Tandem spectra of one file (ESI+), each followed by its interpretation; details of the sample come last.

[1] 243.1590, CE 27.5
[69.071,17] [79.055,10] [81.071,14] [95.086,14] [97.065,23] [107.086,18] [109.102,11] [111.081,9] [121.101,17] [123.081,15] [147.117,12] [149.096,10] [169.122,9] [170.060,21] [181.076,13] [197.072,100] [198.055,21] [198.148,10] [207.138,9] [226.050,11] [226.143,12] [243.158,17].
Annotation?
Composition C13H23O4+; not identified further.

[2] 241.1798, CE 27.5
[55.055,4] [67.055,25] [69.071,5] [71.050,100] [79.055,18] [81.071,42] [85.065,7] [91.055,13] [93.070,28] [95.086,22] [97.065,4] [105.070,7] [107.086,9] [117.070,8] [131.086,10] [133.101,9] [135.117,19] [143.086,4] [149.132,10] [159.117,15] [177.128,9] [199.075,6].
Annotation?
Ion C14H25O3+, likely [M+H]+ of C14H24O3; structure open.
Ranked candidates for C14H24O3 [M+H]+: 21% methyl 12-methoxydodeca-9,11-dienoate, COC=CC=CCCCCCCCC(=O)OC | 79% not listed
Assigned peaks: 55.055: C4H7+ loss of C10H18O3 | 67.055: C5H7+ loss of C9H18O3 | 69.071: C5H9+ loss of C9H16O3 | 71.050: C4H7O+ loss of C10H18O2 | 79.055: C6H7+ loss of C8H18O3 | 81.071: C6H9+ loss of C8H16O3 | 85.065: C5H9O+ loss of C9H16O2 | 91.055: C7H7+ loss of C7H18O3 | 93.070: C7H9+ loss of C7H16O3 | 95.086: C7H11+ loss of C7H14O3 | 105.070: C8H9+ loss of C6H16O3 | 107.086: C8H11+ loss of C6H14O3 | 117.070: C9H9+ loss of C5H16O3 | 131.086: C10H11+ loss of C4H14O3 | 135.117: C10H15+ loss of C4H10O3 | 149.132: C11H17+ loss of C3H8O3 | 159.117: C12H15+ loss of C2H10O3 | 177.128: C12H17O+ loss of C2H8O2

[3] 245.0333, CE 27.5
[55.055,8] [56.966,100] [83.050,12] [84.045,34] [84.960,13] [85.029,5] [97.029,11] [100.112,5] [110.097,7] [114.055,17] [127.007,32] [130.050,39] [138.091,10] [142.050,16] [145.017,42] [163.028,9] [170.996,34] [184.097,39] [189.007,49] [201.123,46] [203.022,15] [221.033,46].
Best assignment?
Losses from the precursor: C2H2O to 203.022. Fragments with one fitting formula: 142.050 C6H8NO3+, 130.050 C5H8NO3+, 114.055 C5H8NO2+, 97.029 C5H5O2+, 84.045 C4H6NO+, 83.050 C5H7O+. Commonly read as 84.045 (glutamate or glutamine fragment), though other structures fit. No confident formula. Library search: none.

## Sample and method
Species named by the depositors: Lygodium japonicum
Acquired on: Q Exactive
Study: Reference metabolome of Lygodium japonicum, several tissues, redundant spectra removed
